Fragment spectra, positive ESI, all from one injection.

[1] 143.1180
57.0341  34 = C3H5O+ loss of C4H10N2
69.0704  56 = C5H9+ loss of C2H6N2O
69.9956  71
85.0287  74
86.0966  100 = C5H12N+ loss of C2H3NO
87.8738  30
ID: Ion formula probably C7H15N2O+. The spectrum may be mixed. Elutes at 196 s. Collision energy 30.
Candidates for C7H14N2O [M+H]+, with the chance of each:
0.09 N-methyl-N-[(E)-3-methylbutylideneamino]formamide, CC(C)CC=NN(C)C=O
0.04 3-amino-4-propylpyrrolidin-2-one, CCCC1CNC(=O)C1N
0.87 none of these

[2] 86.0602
57.0578  2
58.0657  3 = C3H8N+ loss of CO
64.9661  1
68.0501  2 = C4H6N+ loss of H2O
69.0341  8 = C4H5O+ loss of NH3
69.0703  9
86.0602  100 = C4H8NO+ (precursor)
ID: Likely formula C4H7NO ([M+H]+, ion C4H8NO+). The spectrum may be mixed. Elutes at 198 s. Collision energy 30.
Candidates, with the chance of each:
0.12 2-Pyrrolidinone, OC1=NCCC1 as [M+H]+
0.04 gamma-Aminobutyric acid, NCCCC(=O)O as [M+H-H2O]+
0.84 none of these

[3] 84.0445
56.0501  54 = C3H6N+ loss of CO
57.0340  4 = C3H5O+ loss of HCN
84.0445  100 = C4H6NO+ (precursor)
ID: Ion formula probably C4H6NO+. This scan alone may not settle the call. The spectrum may be mixed. Elutes at 199 s. Collision energy 30.

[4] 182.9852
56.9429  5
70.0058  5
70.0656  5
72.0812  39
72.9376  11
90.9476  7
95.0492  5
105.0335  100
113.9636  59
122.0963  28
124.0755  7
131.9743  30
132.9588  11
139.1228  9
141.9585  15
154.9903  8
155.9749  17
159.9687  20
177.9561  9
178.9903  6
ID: Likely inorganic or metal-containing ion. The spectrum may be mixed. Elutes at 199 s. Collision energy 30.

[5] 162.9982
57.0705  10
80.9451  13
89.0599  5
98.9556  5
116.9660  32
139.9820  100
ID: Likely inorganic or metal-containing ion. The spectrum may be mixed. Elutes at 199 s. Collision energy 30.

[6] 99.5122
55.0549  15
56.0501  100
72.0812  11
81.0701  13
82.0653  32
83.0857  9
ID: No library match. No confident formula. The spectrum may be mixed. Elutes at 200 s. Collision energy 30.

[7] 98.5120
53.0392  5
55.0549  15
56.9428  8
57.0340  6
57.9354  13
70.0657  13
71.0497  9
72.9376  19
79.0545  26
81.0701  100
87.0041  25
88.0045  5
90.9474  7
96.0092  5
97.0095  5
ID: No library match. No confident formula. Elutes at 200 s. Collision energy 30.

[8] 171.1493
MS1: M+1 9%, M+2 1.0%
55.0549  8 = C4H7+
69.0704  17 = C5H9+
72.0448  77 = C3H6NO+ loss of C6H13N
83.0857  25 = C6H11+ loss of C3H8N2O
86.0966  8 = C5H12N+ loss of C4H7NO
89.0710  94 = C3H9N2O+ loss of C6H10
148.9769  12
171.1493  100 = C9H19N2O+ (precursor)
ID: Likely formula C9H18N2O ([M+H]+, ion C9H19N2O+). Elutes at 201 s. Collision energy 30.
Candidates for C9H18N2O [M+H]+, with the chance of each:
0.28 3-Cyclohexyl-1,1-dimethylurea, CN(C)C(=O)NC1CCCCC1
0.72 none of these

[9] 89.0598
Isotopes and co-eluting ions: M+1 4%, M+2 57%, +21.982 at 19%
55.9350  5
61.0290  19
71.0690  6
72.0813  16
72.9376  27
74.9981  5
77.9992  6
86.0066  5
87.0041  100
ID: Composition C4H9O2+; not identified further. This scan alone may not settle the call. Some main peaks are unassigned, so the spectrum may be mixed. Elutes at 201 s. Collision energy 30.

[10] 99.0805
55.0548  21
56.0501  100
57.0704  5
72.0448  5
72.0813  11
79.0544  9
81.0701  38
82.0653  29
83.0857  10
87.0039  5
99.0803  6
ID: Likely formula C6H10O ([M+H]+, ion C6H11O+). Some main peaks are unassigned, so the spectrum may be mixed. The spectrum may be mixed. Elutes at 203 s. Collision energy 30.

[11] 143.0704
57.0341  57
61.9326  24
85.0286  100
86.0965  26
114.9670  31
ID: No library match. No confident formula. Low-mass fragments fit 85.0286 C4H5O2+, 57.0341 C3H5O+. The spectrum may be mixed. Elutes at 203 s. Collision energy 30.

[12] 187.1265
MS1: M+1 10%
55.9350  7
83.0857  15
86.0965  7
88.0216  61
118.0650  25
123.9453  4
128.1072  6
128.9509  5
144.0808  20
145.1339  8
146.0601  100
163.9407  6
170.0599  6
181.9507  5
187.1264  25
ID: Composition C9H19N2S+; not identified further. This scan alone may not settle the call. Some main peaks are unassigned, so the spectrum may be mixed. Elutes at 204 s. Collision energy 30.

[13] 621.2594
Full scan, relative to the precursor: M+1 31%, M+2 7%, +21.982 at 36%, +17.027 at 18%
52.0671  6
59.0497  11 = C3H7O+
81.0341  5 = C5H5O+
85.0287  44 = C4H5O2+
87.0442  7 = C4H7O2+
97.0282  18 = C5H5O2+
99.0442  8 = C5H7O2+
101.0599  28 = C5H9O2+
102.8698  7
107.9003  6
109.0280  7 = C6H5O2+
111.0444  14 = C6H7O2+
113.0596  12 = C6H9O2+
119.0702  9 = C5H11O3+
127.0390  6 = C6H7O3+
140.9973  6
143.0702  100 = C7H11O3+
145.0494  7 = C6H9O4+
161.0809  23 = C7H13O4+
164.9548  6
185.0804  29 = C9H13O4+
221.1015  7 = C9H17O6+
246.0623  6
279.1443  15 = C12H23O7+
443.9506  6
547.1958  6
ID: Likely formula C24H44O18 ([M+H]+, ion C24H45O18+). Elutes at 205 s. Collision energy 30.

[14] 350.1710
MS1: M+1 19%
54.0419  2
64.9717  2
72.0812  8 = C4H10N+
84.0443  2 = C4H6NO+
100.0392  12 = C4H6NO2+
101.0232  3 = C4H5O3+
112.0390  2 = C5H6NO2+
125.0596  3 = C7H9O2+
154.0862  11 = C8H12NO2+
172.0968  12 = C8H14NO3+
179.0814  22 = C9H11N2O2+
192.1460  2
204.8904  2
254.8006  2
350.1713  100 = C17H24N3O5+ (precursor)
ID: Likely formula C17H23N3O5 ([M+H]+, ion C17H24N3O5+). Elutes at 206 s. Collision energy 30.

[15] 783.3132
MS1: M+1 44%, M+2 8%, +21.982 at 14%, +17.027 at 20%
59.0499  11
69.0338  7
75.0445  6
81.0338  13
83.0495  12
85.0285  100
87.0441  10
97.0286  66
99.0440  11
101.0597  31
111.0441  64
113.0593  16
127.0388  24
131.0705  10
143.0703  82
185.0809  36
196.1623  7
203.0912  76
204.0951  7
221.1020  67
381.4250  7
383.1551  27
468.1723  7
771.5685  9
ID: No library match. No confident formula. Low-mass fragments fit 143.0703 C7H11O3+, 131.0705 C6H11O3+, 127.0388 C6H7O3+, 111.0441 C6H7O2+, 101.0597 C5H9O2+, 99.0440 C5H7O2+, 97.0286 C5H5O2+, 87.0441 C4H7O2+, 85.0285 C4H5O2+, 83.0495 C5H7O+, 81.0338 C5H5O+, 75.0445 C3H7O2+, 69.0338 C4H5O+, 59.0499 C3H7O+. Elutes at 206 s. Collision energy 30.

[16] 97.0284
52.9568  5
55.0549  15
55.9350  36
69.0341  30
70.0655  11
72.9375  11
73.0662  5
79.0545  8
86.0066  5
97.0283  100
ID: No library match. No confident formula. Neutral losses: CO to 69.0341. Low-mass fragments fit 69.0341 C4H5O+. The spectrum may be mixed. Elutes at 208 s. Collision energy 30.

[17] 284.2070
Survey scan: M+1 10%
57.0706  28 = C4H9+
89.0598  66 = C4H9O2+
133.0860  63
239.1485  100 = C10H23O6+ loss of C2H7N
ID: Likely formula C12H26O6 ([M+NH4]+, ion C12H30NO6+). Likely class: Organooxygen compounds. This scan alone may not settle the call. Elutes at 210 s. Collision energy 30.
Candidates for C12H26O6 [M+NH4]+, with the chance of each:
0.49 3,6,9,12,15-Pentaoxaheptadecan-1-ol, CCOCCOCCOCCOCCOCCO
0.51 none of these

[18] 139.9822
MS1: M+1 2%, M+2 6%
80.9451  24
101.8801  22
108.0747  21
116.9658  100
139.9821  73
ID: Likely inorganic or metal-containing ion. Elutes at 212 s. Collision energy 30.

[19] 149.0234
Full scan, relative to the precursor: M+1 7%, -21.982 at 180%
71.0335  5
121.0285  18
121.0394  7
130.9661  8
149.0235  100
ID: Ion formula probably C8H5O3+. Elutes at 212 s. Collision energy 30.

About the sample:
Acquired on: Thermo Scientific Q Exactive Plus
Repository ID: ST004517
